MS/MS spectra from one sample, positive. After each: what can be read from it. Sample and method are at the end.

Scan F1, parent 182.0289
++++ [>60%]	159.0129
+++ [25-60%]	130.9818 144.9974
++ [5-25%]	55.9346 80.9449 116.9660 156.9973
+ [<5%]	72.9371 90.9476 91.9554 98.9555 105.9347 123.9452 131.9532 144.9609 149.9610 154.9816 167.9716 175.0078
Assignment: Reads as inorganic or metal-containing ion. Confidence 0.80. tR 1.9 min.

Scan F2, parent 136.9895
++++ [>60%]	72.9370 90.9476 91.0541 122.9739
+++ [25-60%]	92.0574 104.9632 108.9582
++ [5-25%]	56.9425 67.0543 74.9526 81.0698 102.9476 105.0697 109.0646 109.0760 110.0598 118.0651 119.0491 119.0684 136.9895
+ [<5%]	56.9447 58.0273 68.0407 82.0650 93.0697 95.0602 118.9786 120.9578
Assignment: Probably not a sample metabolite as such: iron adduct ion, FeC2H9O3+. Confidence 0.97. tR 1.9 min.

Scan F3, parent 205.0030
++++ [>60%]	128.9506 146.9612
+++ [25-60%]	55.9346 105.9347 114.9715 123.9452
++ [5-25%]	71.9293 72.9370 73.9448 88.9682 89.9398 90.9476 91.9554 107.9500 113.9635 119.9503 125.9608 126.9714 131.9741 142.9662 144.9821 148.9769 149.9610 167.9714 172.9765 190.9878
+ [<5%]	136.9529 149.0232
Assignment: Reads as inorganic or metal-containing ion. Confidence 0.80. tR 1.9 min.

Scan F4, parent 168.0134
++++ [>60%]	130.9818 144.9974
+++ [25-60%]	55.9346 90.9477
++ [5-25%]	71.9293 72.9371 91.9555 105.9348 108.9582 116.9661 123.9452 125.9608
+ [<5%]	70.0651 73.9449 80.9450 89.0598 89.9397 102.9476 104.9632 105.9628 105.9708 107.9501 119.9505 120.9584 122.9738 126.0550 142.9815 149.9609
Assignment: Reads as inorganic or metal-containing ion. Confidence 0.80. tR 1.9 min.

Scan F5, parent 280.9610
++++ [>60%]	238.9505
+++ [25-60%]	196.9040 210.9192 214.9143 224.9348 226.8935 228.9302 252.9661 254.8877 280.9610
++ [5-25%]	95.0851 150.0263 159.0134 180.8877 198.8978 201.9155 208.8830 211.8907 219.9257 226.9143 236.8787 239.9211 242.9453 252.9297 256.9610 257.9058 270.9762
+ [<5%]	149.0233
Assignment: Reads as inorganic or metal-containing ion. Confidence 0.80. tR 1.9 min.

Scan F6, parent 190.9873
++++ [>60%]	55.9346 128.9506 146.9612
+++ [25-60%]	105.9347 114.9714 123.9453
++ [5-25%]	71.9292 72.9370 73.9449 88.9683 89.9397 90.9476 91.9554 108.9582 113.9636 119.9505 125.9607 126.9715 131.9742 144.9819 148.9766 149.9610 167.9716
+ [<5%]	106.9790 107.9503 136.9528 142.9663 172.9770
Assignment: Reads as inorganic or metal-containing ion. Confidence 0.80. tR 1.9 min.

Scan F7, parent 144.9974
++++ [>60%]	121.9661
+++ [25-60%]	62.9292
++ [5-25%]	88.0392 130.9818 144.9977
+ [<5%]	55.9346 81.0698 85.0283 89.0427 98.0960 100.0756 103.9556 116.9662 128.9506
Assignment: Reads as inorganic or metal-containing ion. This scan alone may not settle the call. Confidence 0.78. tR 1.9 min.

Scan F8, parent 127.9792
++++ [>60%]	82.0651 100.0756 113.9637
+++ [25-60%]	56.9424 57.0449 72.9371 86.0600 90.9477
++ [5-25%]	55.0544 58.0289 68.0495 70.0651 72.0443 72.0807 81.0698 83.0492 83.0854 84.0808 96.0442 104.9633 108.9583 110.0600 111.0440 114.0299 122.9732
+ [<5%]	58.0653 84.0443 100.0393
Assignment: Reads as inorganic or metal-containing ion. This scan alone may not settle the call. Confidence 0.78. tR 1.9 min.

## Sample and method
MS platform: Q Exactive
Run type: blank
Project: BAAT knockout mouse metabolome
